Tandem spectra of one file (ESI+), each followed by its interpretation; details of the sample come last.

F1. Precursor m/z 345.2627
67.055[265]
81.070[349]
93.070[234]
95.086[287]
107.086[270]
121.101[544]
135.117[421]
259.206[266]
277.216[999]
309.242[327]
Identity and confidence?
Tentatively the lipid FA 18:1;O3 methyl ester (C19H36O5, [M+H]+). Estimated probability 0.51. Eluted at 5.8 min.
Peak assignments: m/z 67.055 C5H7+; m/z 81.070 C6H9+; m/z 93.070 C7H9+; m/z 95.086 C7H11+; m/z 107.086 C8H11+; m/z 121.101 C9H13+; m/z 135.117 C10H15+; m/z 259.206 C18H27O+ (CH10O4 lost); m/z 277.216 C18H29O2+ (CH8O3 lost); m/z 309.242 C19H33O3+ (2 H2O lost)

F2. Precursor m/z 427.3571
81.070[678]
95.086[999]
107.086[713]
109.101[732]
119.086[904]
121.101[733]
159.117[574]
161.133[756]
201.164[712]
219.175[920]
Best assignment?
Fragments with one fitting formula: 161.133 C12H17+, 159.117 C12H15+, 121.101 C9H13+, 119.086 C9H11+, 109.101 C8H13+, 107.086 C8H11+, 95.086 C7H11+, 81.070 C6H9+. Eluted at 5.8 min.

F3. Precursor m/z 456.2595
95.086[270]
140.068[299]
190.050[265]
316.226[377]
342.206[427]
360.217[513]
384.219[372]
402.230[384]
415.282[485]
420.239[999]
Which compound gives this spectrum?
C23H38NO8+; most likely C23H37NO8 as [M+H]+. No structure assigned. This scan alone may not settle the call. Estimated probability 0.75. Eluted at 5.8 min.
Peak assignments: m/z 95.086 C7H11+; m/z 190.050 C10H8NO3+; m/z 316.226 C20H30NO2+; m/z 342.206 C21H28NO3+; m/z 360.217 C21H30NO4+ (C2H8O4 lost); m/z 384.219 C23H30NO4+ (H8O4 lost); m/z 420.239 C23H34NO6+ (2 H2O lost)

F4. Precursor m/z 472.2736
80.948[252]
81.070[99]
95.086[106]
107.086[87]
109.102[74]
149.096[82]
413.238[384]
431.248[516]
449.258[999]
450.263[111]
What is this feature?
Fragments with one fitting formula: 149.096 C10H13O+, 109.102 C8H13+, 107.086 C8H11+, 95.086 C7H11+, 81.070 C6H9+. Eluted at 5.8 min.

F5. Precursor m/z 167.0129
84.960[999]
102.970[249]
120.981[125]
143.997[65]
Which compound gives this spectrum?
Likely inorganic or metal-containing ion. Estimated probability 0.80. Eluted at 5.9 min.

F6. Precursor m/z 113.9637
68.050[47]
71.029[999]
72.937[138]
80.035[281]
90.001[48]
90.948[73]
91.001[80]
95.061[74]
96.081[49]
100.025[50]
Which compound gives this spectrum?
Reads as iron adduct ion (FeC2H4NO+). This scan alone may not settle the call. Estimated probability 0.95. Eluted at 5.9 min.

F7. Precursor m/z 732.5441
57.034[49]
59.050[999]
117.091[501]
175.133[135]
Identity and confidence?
[M+NH4]+ of C36H74O13, probably PPG (12), CC(O)COC(C)COC(C)COC(C)COC(C)COC(C)COC(C)COC(C)COC(C)COC(C)COC(C)COC(C)CO. Likely class: Organooxygen compounds. Estimated probability 0.80. Eluted at 5.9 min.
Ranked candidates for C36H74O13 [M+NH4]+: PPG (12), CC(O)COC(C)COC(C)COC(C)COC(C)COC(C)COC(C)COC(C)COC(C)COC(C)COC(C)COC(C)CO 0.80; none of these 0.20
Peak assignments: m/z 57.034 C3H5O+; m/z 59.050 C3H7O+; m/z 117.091 C6H13O2+; m/z 175.133 C9H19O3+

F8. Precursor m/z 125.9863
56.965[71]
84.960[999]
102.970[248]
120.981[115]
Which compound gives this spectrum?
Reads as calcium adduct ion (CaC3H4NO2+). Estimated probability 0.65. Eluted at 5.9 min.

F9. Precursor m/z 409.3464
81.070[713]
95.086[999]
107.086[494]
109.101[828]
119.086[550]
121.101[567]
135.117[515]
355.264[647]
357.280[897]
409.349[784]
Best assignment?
Fragments with one fitting formula: 135.117 C10H15+, 121.101 C9H13+, 119.086 C9H11+, 109.101 C8H13+, 107.086 C8H11+, 95.086 C7H11+, 81.070 C6H9+. Eluted at 5.9 min.

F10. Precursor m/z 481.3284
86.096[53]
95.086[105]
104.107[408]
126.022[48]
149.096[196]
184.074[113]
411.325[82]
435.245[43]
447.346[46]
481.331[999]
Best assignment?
Fragments with one fitting formula: 149.096 C10H13O+, 104.107 C5H14NO+, 95.086 C7H11+, 86.096 C5H12N+. Often a marker: 104.107 (choline); isomers are possible. Eluted at 6.0 min.

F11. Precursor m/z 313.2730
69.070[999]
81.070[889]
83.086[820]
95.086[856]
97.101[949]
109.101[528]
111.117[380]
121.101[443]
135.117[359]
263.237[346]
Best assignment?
Tentatively the lipid FA 18:1;O methyl ester (C19H36O3, [M+H]+). Estimated probability 0.82. Eluted at 6.0 min.
Peak assignments: m/z 69.070 C5H9+; m/z 81.070 C6H9+; m/z 83.086 C6H11+; m/z 95.086 C7H11+; m/z 97.101 C7H13+; m/z 109.101 C8H13+; m/z 111.117 C8H15+; m/z 121.101 C9H13+; m/z 135.117 C10H15+; m/z 263.237 C18H31O+ (CH6O2 lost)

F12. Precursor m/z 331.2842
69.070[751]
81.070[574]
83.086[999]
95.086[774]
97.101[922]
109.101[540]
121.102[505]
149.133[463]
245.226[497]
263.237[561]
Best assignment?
Tentatively methyl 10,18-dihydroxyoctadecanoate, COC(=O)CCCCCCCCC(O)CCCCCCCCO or a related isomer (C19H38O4, [M+H]+). Likely class: Fatty Acyls. Estimated probability 0.51. Eluted at 6.0 min.
Ranked candidates for C19H38O4 [M+H]+: methyl 9,18-dihydroxyoctadecanoate, COC(=O)CCCCCCCC(O)CCCCCCCCCO 0.18; methyl 10,18-dihydroxyoctadecanoate, COC(=O)CCCCCCCCC(O)CCCCCCCCO 0.16; methyl 9,10-dihydroxyoctadecanoate, CCCCCCCCC(O)C(O)CCCCCCCC(=O)OC 0.04; none of these 0.62
Peak assignments: m/z 69.070 C5H9+; m/z 81.070 C6H9+; m/z 83.086 C6H11+; m/z 95.086 C7H11+; m/z 97.101 C7H13+; m/z 109.101 C8H13+; m/z 121.102 C9H13+; m/z 149.133 C11H17+; m/z 245.226 C18H29+ (CH10O4 lost); m/z 263.237 C18H31O+ (CH8O3 lost)

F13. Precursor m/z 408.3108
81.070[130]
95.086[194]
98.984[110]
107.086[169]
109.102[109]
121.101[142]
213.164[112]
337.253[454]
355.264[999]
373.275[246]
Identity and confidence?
Tentatively 7alpha-hydroxy-3-oxo-5beta-cholan-24-oate, CC(CCC(=O)O)C1CCC2C3C(O)CC4CC(=O)CCC4(C)C3CCC12C or a related isomer (C24H38O4, [M+NH4]+). Likely class: Steroids and steroid derivatives. Estimated probability 0.66. Eluted at 6.0 min.
Ranked candidates for C24H38O4 [M+NH4]+: Apocholic acid, CC(CCC(=O)O)C1CCC2=C3CCC4CC(O)CCC4(C)C3CC(O)C21C 0.30; 7alpha-hydroxy-3-oxo-5beta-cholan-24-oate, CC(CCC(=O)O)C1CCC2C3C(O)CC4CC(=O)CCC4(C)C3CCC12C 0.12; none of these 0.58
Peak assignments: m/z 81.070 C6H9+; m/z 95.086 C7H11+; m/z 107.086 C8H11+; m/z 109.102 C8H13+; m/z 121.101 C9H13+; m/z 213.164 C16H21+; m/z 337.253 C24H33O+ (H9NO3 lost); m/z 355.264 C24H35O2+ (2 H2O + NH3 lost); m/z 373.275 C24H37O3+ (H2O + NH3 lost)

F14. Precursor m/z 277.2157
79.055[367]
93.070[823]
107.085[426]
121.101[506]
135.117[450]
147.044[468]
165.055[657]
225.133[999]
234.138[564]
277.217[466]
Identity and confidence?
Ion formula probably C18H29O2+. Estimated probability 0.87. Eluted at 6.0 min.
Peak assignments: m/z 79.055 C6H7+; m/z 93.070 C7H9+; m/z 107.085 C8H11+; m/z 121.101 C9H13+; m/z 135.117 C10H15+; m/z 277.217 precursor

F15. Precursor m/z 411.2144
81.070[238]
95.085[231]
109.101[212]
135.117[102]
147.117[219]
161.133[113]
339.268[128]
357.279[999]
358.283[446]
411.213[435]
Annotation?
Ion formula probably C23H32NaO5+. This scan alone may not settle the call. Eluted at 6.0 min.

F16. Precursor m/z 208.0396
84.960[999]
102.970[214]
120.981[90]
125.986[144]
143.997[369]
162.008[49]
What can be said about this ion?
Reads as calcium adduct ion (CaC7H10N3O2+). Estimated probability 0.80. Eluted at 6.0 min.

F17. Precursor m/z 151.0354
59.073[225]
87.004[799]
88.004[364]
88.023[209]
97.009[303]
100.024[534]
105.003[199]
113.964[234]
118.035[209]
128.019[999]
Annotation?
Reads as magnesium adduct ion (MgC5H7N2O2+). Estimated probability 0.64. Eluted at 6.0 min.

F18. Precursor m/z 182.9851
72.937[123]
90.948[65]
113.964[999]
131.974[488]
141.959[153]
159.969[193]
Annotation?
Likely inorganic or metal-containing ion. Estimated probability 0.80. Eluted at 6.0 min.

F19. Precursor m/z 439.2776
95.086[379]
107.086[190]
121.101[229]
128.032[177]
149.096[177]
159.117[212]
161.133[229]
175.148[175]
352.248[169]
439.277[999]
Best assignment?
Ion formula probably C21H40N2NaO6+. Estimated probability 0.66. Eluted at 6.0 min.
Peak assignments: m/z 95.086 C7H11+; m/z 107.086 C8H11+; m/z 121.101 C9H13+; m/z 128.032 C3H7NNaO3+; m/z 149.096 C10H13O+; m/z 159.117 C12H15+; m/z 161.133 C12H17+; m/z 175.148 C13H19+; m/z 439.277 precursor

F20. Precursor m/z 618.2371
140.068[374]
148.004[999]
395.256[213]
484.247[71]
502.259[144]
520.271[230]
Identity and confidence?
Tentatively 3-Sulfocholyltaurine, CC(CCC(=O)NCCS(=O)(=O)O)C1CCC2C3C(O)CC4CC(OS(=O)(=O)O)CCC4(C)C3CC(O)C12C or a related isomer (C26H45NO10S2, [M+Na]+). Likely class: Steroids and steroid derivatives. Estimated probability 0.51. Eluted at 6.1 min.
Ranked candidates for C26H45NO10S2 [M+Na]+: 3-Sulfocholyltaurine, CC(CCC(=O)NCCS(=O)(=O)O)C1CCC2C3C(O)CC4CC(OS(=O)(=O)O)CCC4(C)C3CC(O)C12C 0.13; CC(CCC(=O)NCCS(=O)(=O)O)C1CCC2C3C(OS(=O)(=O)O)CC4CC(O)CCC4(C)C3CC(O)C12C 0.09; CC(CCC(=O)NCCS(=O)(=O)O)C1CCC2C3C(OS(=O)(=O)O)C(O)C4CC(O)CCC4(C)C3CCC12C 0.07; none of these 0.71
Peak assignments: m/z 140.068 C5H11NNaO2+; m/z 520.271 C26H43NNaO6S+ (H2O4S lost)

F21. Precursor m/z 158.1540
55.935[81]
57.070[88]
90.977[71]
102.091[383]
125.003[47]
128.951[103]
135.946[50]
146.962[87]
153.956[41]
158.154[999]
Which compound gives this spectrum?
C9H20NO+; most likely C9H19NO as [M+H]+. No structure assigned. Eluted at 6.1 min.

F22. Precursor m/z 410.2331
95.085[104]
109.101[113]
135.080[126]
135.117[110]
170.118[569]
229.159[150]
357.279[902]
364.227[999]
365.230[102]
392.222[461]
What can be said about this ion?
Ion formula probably C25H32NO4+. Estimated probability 0.87. Eluted at 6.1 min.
Peak assignments: m/z 95.085 C7H11+; m/z 109.101 C8H13+; m/z 135.080 C9H11O+; m/z 135.117 C10H15+; m/z 170.118 C9H16NO2+; m/z 229.159 C16H21O+; m/z 364.227 C24H30NO2+ (CH2O2 lost); m/z 392.222 C25H30NO3+ (H2O lost)

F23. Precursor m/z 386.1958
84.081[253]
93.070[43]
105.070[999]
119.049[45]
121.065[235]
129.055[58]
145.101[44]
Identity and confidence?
Ion formula probably C22H28NO5+. Estimated probability 0.78. Eluted at 6.1 min.
Peak assignments: m/z 93.070 C7H9+; m/z 105.070 C8H9+; m/z 119.049 C8H7O+; m/z 121.065 C8H9O+; m/z 129.055 C6H9O3+; m/z 145.101 C11H13+

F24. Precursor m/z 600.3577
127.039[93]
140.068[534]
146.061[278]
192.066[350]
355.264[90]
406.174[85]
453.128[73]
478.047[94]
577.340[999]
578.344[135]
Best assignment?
Fragments with one fitting formula: 127.039 C6H7O3+. Eluted at 6.1 min.

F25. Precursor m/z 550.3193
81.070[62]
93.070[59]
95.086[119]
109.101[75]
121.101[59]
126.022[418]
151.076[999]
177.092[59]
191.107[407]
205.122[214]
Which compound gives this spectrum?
C30H48NO6S+; most likely C30H47NO6S as [M+H]+. No structure assigned. Likely class: Prenol lipids. Estimated probability 0.85. Eluted at 6.1 min.
Peak assignments: m/z 81.070 C6H9+; m/z 93.070 C7H9+; m/z 95.086 C7H11+; m/z 109.101 C8H13+; m/z 121.101 C9H13+; m/z 126.022 C2H8NO3S+; m/z 151.076 C9H11O2+; m/z 177.092 C11H13O2+; m/z 191.107 C12H15O2+; m/z 205.122 C13H17O2+

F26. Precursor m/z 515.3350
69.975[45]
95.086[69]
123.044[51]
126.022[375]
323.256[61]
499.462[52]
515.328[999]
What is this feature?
Fragments with one fitting formula: 123.044 C7H7O2+, 95.086 C7H11+. Eluted at 6.2 min.

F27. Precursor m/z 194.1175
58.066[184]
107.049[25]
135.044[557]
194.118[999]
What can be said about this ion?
Tentatively (4-carboxyphenyl)methyl-trimethylazanium, C[N+](C)(C)Cc1ccc(C(=O)O)cc1 (C11H16NO2, [M]+). Estimated probability 0.58. Eluted at 6.2 min.
Ranked candidates for C11H16NO2 [M]+: (4-carboxyphenyl)methyl-trimethylazanium, C[N+](C)(C)Cc1ccc(C(=O)O)cc1 0.58; (3-carboxyphenyl)methyl-trimethylazanium, C[N+](C)(C)Cc1cccc(C(=O)O)c1 0.06; none of these 0.36
Peak assignments: m/z 58.066 C3H8N+; m/z 107.049 C7H7O+ (C4H9NO lost); m/z 135.044 C8H7O2+ (C3H9N lost); m/z 194.118 precursor

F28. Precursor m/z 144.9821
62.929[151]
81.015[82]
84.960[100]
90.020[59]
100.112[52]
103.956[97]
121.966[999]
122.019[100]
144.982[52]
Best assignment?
Likely inorganic or metal-containing ion. Estimated probability 0.80. Eluted at 6.2 min.

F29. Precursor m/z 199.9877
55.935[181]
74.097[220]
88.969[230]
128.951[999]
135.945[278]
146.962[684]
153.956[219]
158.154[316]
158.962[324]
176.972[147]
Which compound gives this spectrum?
Likely inorganic or metal-containing ion. Estimated probability 0.80. Eluted at 6.2 min.

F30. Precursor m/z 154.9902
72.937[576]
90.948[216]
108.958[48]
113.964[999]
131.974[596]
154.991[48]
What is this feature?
Likely inorganic or metal-containing ion. Estimated probability 0.80. Eluted at 6.2 min.

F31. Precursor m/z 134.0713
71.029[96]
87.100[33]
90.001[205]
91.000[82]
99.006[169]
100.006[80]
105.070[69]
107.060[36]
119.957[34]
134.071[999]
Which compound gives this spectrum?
Composition C7H8N3+; not identified further. This scan alone may not settle the call. Eluted at 6.2 min.

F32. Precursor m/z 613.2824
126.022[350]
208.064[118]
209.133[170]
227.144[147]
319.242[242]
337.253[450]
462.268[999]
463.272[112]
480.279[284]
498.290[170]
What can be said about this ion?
Composition C26H49N2O10S2+; not identified further. Estimated probability 0.99. Eluted at 6.2 min.
Peak assignments: m/z 126.022 C2H8NO3S+; m/z 208.064 C7H14NO4S+; m/z 227.144 C16H19O+; m/z 480.279 C22H42NO10+; m/z 498.290 C23H48NO6S2+

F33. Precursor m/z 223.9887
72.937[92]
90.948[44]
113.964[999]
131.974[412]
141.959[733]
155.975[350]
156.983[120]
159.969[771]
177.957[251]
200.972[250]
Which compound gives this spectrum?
Likely inorganic or metal-containing ion. Estimated probability 0.80. Eluted at 6.2 min.

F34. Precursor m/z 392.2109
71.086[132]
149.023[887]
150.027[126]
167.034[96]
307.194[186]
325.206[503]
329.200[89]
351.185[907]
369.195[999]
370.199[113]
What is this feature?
Fragments with one fitting formula: 71.086 C5H11+. Eluted at 6.2 min.
